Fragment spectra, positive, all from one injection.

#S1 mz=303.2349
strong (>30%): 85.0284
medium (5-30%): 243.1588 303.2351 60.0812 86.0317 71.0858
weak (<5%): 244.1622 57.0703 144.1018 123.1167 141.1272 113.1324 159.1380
Low-mass fragments fit 85.0284 C4H5O2+, 71.0858 C5H11+, 60.0812 C3H10N+. Ranked ion formulas (unconfirmed): C17H35O2S+, score 0.35. RT = 242 s

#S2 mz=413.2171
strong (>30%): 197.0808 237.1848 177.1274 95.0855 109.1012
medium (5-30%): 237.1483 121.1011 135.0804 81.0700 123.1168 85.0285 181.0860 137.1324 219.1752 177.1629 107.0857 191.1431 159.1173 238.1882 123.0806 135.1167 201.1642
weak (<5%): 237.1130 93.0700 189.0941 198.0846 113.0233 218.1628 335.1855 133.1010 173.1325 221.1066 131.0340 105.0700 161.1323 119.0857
Ion C21H33O8+, likely [M+H]+ of C21H32O8; structure open. RT = 242 s.
Peak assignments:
m/z 335.1855 C19H27O5+ (loss of C2H6O3)
m/z 237.1848 C15H25O2+
m/z 237.1483 C14H21O3+
m/z 237.1130 C13H17O4+
m/z 219.1752 C15H23O+
m/z 201.1642 C15H21+
m/z 197.0808 C10H13O4+
m/z 191.1431 C13H19O+
m/z 181.0860 C10H13O3+
m/z 177.1629 C13H21+
m/z 177.1274 C12H17O+
m/z 173.1325 C13H17+
m/z 159.1173 C12H15+
m/z 137.1324 C10H17+
m/z 135.1167 C10H15+
m/z 135.0804 C9H11O+
m/z 133.1010 C10H13+
m/z 131.0340 C5H7O4+
m/z 123.1168 C9H15+
m/z 123.0806 C8H11O+
m/z 121.1011 C9H13+
m/z 113.0233 C5H5O3+
m/z 109.1012 C8H13+
m/z 107.0857 C8H11+
m/z 95.0855 C7H11+
m/z 93.0700 C7H9+
m/z 85.0285 C4H5O2+
m/z 81.0700 C6H9+

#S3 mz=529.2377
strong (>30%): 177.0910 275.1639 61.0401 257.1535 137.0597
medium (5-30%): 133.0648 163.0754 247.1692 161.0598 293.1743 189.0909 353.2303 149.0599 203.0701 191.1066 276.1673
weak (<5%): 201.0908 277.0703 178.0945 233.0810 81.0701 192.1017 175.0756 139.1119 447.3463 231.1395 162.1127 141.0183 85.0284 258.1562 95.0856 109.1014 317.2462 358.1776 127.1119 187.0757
Ranked ion formulas (unconfirmed): C24H37N2O11+, score 0.16. RT = 246 s

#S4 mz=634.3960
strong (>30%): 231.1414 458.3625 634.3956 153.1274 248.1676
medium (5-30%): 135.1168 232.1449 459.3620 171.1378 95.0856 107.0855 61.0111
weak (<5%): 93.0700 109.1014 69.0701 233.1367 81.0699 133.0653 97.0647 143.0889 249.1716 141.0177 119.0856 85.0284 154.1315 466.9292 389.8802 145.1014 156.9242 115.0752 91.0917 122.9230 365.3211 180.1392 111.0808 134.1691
Mass differences fit C6H8O6 to 458.3625. Low-mass fragments fit 153.1274 C10H17O+, 135.1168 C10H15+, 107.0855 C8H11+, 95.0856 C7H11+. RT = 245 s

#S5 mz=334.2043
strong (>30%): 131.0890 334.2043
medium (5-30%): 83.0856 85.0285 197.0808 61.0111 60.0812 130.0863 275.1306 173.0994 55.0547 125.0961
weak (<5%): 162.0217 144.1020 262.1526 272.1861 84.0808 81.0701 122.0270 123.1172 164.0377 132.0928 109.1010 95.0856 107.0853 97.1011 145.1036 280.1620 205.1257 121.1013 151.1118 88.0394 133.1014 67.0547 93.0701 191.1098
Ranked ion formulas (unconfirmed): C16H32NO4S+, score 0.77. Top candidate: [M+H]+ of C16H31NO4S. If C16H32NO4S+: fragment formulas: 275.1306 C13H23O4S+, 173.0994 C9H17OS+, 162.0217 C5H8NO3S+, 131.0890 C7H15S+, 130.0863 C6H12NO2+, 125.0961 C8H13O+, 85.0285 C4H5O2+, 83.0856 C6H11+, 61.0111 C2H5S+, 60.0812 C3H10N+, 55.0547 C4H7+. RT = 244 s

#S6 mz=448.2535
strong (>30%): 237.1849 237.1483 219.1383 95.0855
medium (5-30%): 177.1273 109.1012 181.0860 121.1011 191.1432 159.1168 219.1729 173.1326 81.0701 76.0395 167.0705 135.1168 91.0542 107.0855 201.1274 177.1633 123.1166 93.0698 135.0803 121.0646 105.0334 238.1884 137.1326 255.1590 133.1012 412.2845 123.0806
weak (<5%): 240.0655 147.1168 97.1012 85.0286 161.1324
Ion C21H38NO9+, likely [M+NH4]+ of C21H34O9; structure open. RT = 242 s.
Peak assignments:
m/z 255.1590 C14H23O4+
m/z 240.0655 C14H10NO3+
m/z 237.1849 C15H25O2+
m/z 237.1483 C14H21O3+
m/z 219.1383 C14H19O2+
m/z 201.1274 C14H17O+
m/z 191.1432 C13H19O+
m/z 181.0860 C10H13O3+
m/z 177.1633 C13H21+
m/z 177.1273 C12H17O+
m/z 173.1326 C13H17+
m/z 167.0705 C9H11O3+
m/z 161.1324 C12H17+
m/z 159.1168 C12H15+
m/z 147.1168 C11H15+
m/z 137.1326 C10H17+
m/z 135.1168 C10H15+
m/z 135.0803 C9H11O+
m/z 133.1012 C10H13+
m/z 123.1166 C9H15+
m/z 123.0806 C8H11O+
m/z 121.1011 C9H13+
m/z 121.0646 C8H9O+
m/z 109.1012 C8H13+
m/z 107.0855 C8H11+
m/z 105.0334 C7H5O+
m/z 97.1012 C7H13+
m/z 95.0855 C7H11+
m/z 93.0698 C7H9+
m/z 91.0542 C7H7+
m/z 85.0286 C4H5O2+
m/z 81.0701 C6H9+

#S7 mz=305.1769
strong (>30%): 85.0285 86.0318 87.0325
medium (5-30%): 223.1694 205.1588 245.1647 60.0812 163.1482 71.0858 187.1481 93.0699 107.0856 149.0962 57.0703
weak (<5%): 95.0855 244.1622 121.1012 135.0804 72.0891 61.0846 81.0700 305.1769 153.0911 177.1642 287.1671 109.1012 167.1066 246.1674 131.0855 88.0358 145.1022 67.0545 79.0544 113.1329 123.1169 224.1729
Low-mass fragments fit 163.1482 C12H19+, 107.0856 C8H11+, 93.0699 C7H9+, 85.0285 C4H5O2+, 71.0858 C5H11+, 60.0812 C3H10N+, 57.0703 C4H9+. RT = 246 s

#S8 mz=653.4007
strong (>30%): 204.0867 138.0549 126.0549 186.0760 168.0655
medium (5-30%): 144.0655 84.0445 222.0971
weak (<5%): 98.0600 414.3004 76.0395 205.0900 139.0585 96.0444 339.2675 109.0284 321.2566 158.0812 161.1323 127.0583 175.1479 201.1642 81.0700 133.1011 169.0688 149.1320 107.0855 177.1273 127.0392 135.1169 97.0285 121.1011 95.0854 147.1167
Tentatively CC(=O)NC1C(OC2CCC3(C)C(C2)CC(O)C2C3CCC3(C)C(C(C)CCC(=O)NCC(=O)O)CCC23)OC(CO)C(O)C1O or a related isomer (C34H56N2O10, [M+H]+). Class: Steroids and steroid derivatives. RT = 243 s.
Peak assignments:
m/z 414.3004 C26H40NO3+
m/z 222.0971 C8H16NO6+
m/z 204.0867 C8H14NO5+
m/z 186.0760 C8H12NO4+
m/z 168.0655 C8H10NO3+
m/z 144.0655 C6H10NO3+
m/z 138.0549 C7H8NO2+
m/z 126.0549 C6H8NO2+
m/z 98.0600 C5H8NO+
m/z 84.0445 C4H6NO+
Possible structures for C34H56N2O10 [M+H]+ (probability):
CC(=O)NC1C(OC2CC3CC(O)CCC3(C)C3CCC4(C)C(C(C)CCC(=O)NCC(=O)O)CCC4C23)OC(CO)C(O)C1O (30%)
CC(=O)NC1C(OC2CCC3(C)C(C2)CC(O)C2C3CCC3(C)C(C(C)CCC(=O)NCC(=O)O)CCC23)OC(CO)C(O)C1O (20%)
other (50%)

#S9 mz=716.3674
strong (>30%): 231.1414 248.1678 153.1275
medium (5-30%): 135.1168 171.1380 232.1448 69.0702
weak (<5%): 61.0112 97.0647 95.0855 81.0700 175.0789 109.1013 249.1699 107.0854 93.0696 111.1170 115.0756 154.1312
Ranked ion formulas (unconfirmed): C35H58NO12S+, score 0.62. If C35H58NO12S+: fragment formulas: 248.1678 C12H26NO2S+, 231.1414 C12H23O2S+, 171.1380 C10H19O2+, 153.1275 C10H17O+, 135.1168 C10H15+, 69.0702 C5H9+, 61.0112 C2H5S+. RT = 247 s

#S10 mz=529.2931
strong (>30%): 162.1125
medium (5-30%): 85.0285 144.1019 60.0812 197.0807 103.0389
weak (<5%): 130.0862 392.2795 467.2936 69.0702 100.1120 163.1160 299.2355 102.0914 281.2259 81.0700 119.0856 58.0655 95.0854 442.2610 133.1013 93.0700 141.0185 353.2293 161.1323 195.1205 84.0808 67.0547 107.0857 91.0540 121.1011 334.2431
Low-mass fragments fit 162.1125 C7H16NO3+, 144.1019 C7H14NO2+, 103.0389 C4H7O3+, 85.0285 C4H5O2+, 60.0812 C3H10N+. Ranked ion formulas (unconfirmed): C26H45N2O7S+, score 0.23. RT = 242 s

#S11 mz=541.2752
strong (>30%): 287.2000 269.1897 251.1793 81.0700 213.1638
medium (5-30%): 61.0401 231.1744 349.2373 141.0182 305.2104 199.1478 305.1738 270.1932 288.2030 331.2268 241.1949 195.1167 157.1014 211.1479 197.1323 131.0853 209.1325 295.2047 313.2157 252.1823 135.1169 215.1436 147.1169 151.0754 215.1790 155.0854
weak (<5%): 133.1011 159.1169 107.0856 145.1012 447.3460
Low-mass fragments fit 157.1014 C12H13+, 155.0854 C12H11+, 147.1169 C11H15+, 135.1169 C10H15+, 131.0853 C10H11+, 81.0700 C6H9+. Ranked ion formulas (unconfirmed): C26H41N2O10+, score 0.39. RT = 241 s

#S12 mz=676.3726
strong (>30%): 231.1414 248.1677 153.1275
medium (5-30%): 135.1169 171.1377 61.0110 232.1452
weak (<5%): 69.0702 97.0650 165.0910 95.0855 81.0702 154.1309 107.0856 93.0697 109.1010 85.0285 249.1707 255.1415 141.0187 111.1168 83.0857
Ranked ion formulas (unconfirmed): C33H58NO11S+, score 0.58. If C33H58NO11S+: fragments: 248.1677 C12H26NO2S+, 231.1414 C12H23O2S+, 171.1377 C10H19O2+, 153.1275 C10H17O+, 135.1169 C10H15+, 97.0650 C6H9O+, 69.0702 C5H9+, 61.0110 C2H5S+. RT = 247 s

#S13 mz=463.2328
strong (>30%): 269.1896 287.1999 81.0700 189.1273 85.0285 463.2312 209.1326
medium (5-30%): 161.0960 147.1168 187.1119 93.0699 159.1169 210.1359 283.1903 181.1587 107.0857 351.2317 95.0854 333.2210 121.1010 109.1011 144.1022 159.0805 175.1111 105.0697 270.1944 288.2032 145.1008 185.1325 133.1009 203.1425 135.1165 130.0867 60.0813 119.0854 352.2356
Ion C25H35O8+, likely [M+H]+ of C25H34O8; structure open. RT = 243 s.
Peak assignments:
m/z 463.2312 C25H35O8+ (precursor)
m/z 351.2317 C24H31O2+
m/z 333.2210 C24H29O+
m/z 287.1999 C19H27O2+
m/z 283.1903 C16H27O4+
m/z 269.1896 C19H25O+
m/z 209.1326 C16H17+
m/z 203.1425 C14H19O+
m/z 189.1273 C13H17O+
m/z 187.1119 C13H15O+
m/z 185.1325 C14H17+
m/z 181.1587 C12H21O+
m/z 175.1111 C12H15O+
m/z 161.0960 C11H13O+
m/z 159.1169 C12H15+
m/z 159.0805 C11H11O+
m/z 147.1168 C11H15+
m/z 145.1008 C11H13+
m/z 135.1165 C10H15+
m/z 133.1009 C10H13+
m/z 121.1010 C9H13+
m/z 119.0854 C9H11+
m/z 109.1011 C8H13+
m/z 107.0857 C8H11+
m/z 105.0697 C8H9+
m/z 95.0854 C7H11+
m/z 93.0699 C7H9+
m/z 85.0285 C4H5O2+
m/z 81.0700 C6H9+
Possible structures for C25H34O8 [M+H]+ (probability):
6-dehydrotestosterone 17-glucosiduronic acid, CC12CCC(=O)C=C1C=CC1C2CCC2(C)C(OC3OC(C(=O)O)C(O)C(O)C3O)CCC12 (7%)
CC12CCC3C(CC=C4C=C(OC5OC(C(=O)O)C(O)C(O)C5O)CCC43C)C1CCC2=O (5%)
other (88%)

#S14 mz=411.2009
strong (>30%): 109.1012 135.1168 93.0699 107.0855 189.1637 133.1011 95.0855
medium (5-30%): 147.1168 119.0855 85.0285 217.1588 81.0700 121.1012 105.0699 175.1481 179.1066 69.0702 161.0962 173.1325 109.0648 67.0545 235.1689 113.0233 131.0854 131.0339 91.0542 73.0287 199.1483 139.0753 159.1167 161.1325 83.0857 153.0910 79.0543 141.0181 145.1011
Best ion formula, uncertain: C21H31O8+. RT = 246 s.
Peak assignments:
m/z 235.1689 C15H23O2+
m/z 217.1588 C15H21O+
m/z 199.1483 C15H19+
m/z 189.1637 C14H21+
m/z 179.1066 C11H15O2+
m/z 175.1481 C13H19+
m/z 173.1325 C13H17+
m/z 161.1325 C12H17+
m/z 161.0962 C11H13O+
m/z 159.1167 C12H15+
m/z 153.0910 C9H13O2+
m/z 147.1168 C11H15+
m/z 145.1011 C11H13+
m/z 141.0181 C6H5O4+
m/z 139.0753 C8H11O2+
m/z 135.1168 C10H15+
m/z 133.1011 C10H13+
m/z 131.0854 C10H11+
m/z 131.0339 C5H7O4+
m/z 121.1012 C9H13+
m/z 119.0855 C9H11+
m/z 113.0233 C5H5O3+
m/z 109.1012 C8H13+
m/z 109.0648 C7H9O+
m/z 107.0855 C8H11+
m/z 105.0699 C8H9+
m/z 95.0855 C7H11+
m/z 93.0699 C7H9+
m/z 91.0542 C7H7+
m/z 85.0285 C4H5O2+
m/z 83.0857 C6H11+
m/z 81.0700 C6H9+
m/z 79.0543 C6H7+
m/z 73.0287 C3H5O2+
m/z 69.0702 C5H9+
m/z 67.0545 C5H7+

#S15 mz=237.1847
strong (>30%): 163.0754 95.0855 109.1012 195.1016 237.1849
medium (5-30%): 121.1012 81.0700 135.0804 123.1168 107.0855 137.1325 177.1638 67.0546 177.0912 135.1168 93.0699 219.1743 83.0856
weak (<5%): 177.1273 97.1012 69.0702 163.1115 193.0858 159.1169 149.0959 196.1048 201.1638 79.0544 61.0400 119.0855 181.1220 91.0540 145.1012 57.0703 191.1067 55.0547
The ion is C15H25O2+. RT = 244 s.
Peak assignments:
m/z 237.1849 C15H25O2+ (precursor)
m/z 219.1743 C15H23O+ (loss of H2O)
m/z 177.1638 C13H21+ (loss of C2H4O2)
m/z 177.1273 C12H17O+ (loss of C3H8O)
m/z 163.1115 C11H15O+ (loss of C4H10O)
m/z 137.1325 C10H17+
m/z 135.1168 C10H15+
m/z 135.0804 C9H11O+
m/z 123.1168 C9H15+
m/z 121.1012 C9H13+
m/z 109.1012 C8H13+
m/z 107.0855 C8H11+
m/z 97.1012 C7H13+
m/z 95.0855 C7H11+
m/z 93.0699 C7H9+
m/z 83.0856 C6H11+
m/z 81.0700 C6H9+
m/z 69.0702 C5H9+
m/z 67.0546 C5H7+
Possible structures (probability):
farnesoic acid, CC(C)=CCCC(C)=CCCC(C)=CC(=O)O as [M+H]+ (7%)
CC(=CC(=O)O)CCC1C(C)(C)CCCC1(C)O as [M+H-H2O]+ (3%)
other (90%)

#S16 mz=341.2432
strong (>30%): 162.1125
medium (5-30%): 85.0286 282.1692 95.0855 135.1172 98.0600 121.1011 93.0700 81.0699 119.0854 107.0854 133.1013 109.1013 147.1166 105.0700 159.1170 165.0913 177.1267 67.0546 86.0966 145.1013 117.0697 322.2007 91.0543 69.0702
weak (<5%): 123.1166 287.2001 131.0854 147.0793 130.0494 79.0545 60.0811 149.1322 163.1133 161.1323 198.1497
Best ion formula, uncertain: C18H33N2O4+. RT = 243 s.
Peak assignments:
m/z 282.1692 C15H24NO4+ (loss of C3H9N)
m/z 177.1267 C12H17O+
m/z 165.0913 C10H13O2+
m/z 162.1125 C7H16NO3+
m/z 159.1170 C12H15+
m/z 147.1166 C11H15+
m/z 145.1013 C11H13+
m/z 135.1172 C10H15+
m/z 133.1013 C10H13+
m/z 131.0854 C10H11+
m/z 123.1166 C9H15+
m/z 121.1011 C9H13+
m/z 119.0854 C9H11+
m/z 117.0697 C9H9+
m/z 109.1013 C8H13+
m/z 107.0854 C8H11+
m/z 105.0700 C8H9+
m/z 98.0600 C5H8NO+
m/z 95.0855 C7H11+
m/z 93.0700 C7H9+
m/z 91.0543 C7H7+
m/z 86.0966 C5H12N+
m/z 85.0286 C4H5O2+
m/z 81.0699 C6H9+
m/z 69.0702 C5H9+
m/z 67.0546 C5H7+

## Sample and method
Organism or sample type: Homo sapiens
Acquired on: Q Exactive
Study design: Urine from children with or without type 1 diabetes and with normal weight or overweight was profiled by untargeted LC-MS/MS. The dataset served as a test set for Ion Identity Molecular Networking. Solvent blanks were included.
Material: urine
Method: C18 RP-UHPLC, positive mode, Q Exactive
Project: IIN - Seed Urine Data
Repository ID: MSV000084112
